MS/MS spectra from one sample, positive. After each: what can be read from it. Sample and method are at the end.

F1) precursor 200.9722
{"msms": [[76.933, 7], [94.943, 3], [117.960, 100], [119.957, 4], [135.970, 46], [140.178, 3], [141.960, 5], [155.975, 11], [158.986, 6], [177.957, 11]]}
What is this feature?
Reads as inorganic or metal-containing ion. RT 9.1 min.

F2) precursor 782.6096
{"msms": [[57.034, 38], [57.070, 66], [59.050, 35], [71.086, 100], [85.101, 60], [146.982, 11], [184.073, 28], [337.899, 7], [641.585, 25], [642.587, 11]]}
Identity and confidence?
Ion formula probably C45H85NO7P+. A better scan would help confirm this. RT 9.0 min.
Peak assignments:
- 641.585 C43H77O3+
- 184.073 C5H15NO4P+
- 85.101 C6H13+
- 71.086 C5H11+
- 59.050 C3H7O+
- 57.070 C4H9+
- 57.034 C3H5O+

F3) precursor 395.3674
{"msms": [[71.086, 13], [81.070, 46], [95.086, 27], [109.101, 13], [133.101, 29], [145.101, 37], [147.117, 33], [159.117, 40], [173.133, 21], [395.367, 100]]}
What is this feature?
C29H47+; most likely C29H50O2 as [M+H-2H2O]+. No structure assigned. Class: Steroids and steroid derivatives. RT 9.0 min.
Peak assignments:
- 395.367 C29H47+ precursor
- 173.133 C13H17+
- 159.117 C12H15+
- 147.117 C11H15+
- 145.101 C11H13+
- 133.101 C10H13+
- 109.101 C8H13+
- 95.086 C7H11+
- 81.070 C6H9+
- 71.086 C5H11+

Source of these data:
Species: Mus musculus
Instrument: Q Exactive
Run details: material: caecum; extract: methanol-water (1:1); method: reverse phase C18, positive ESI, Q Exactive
Dataset: ABX 3D Mouse Plates 1-16
Repository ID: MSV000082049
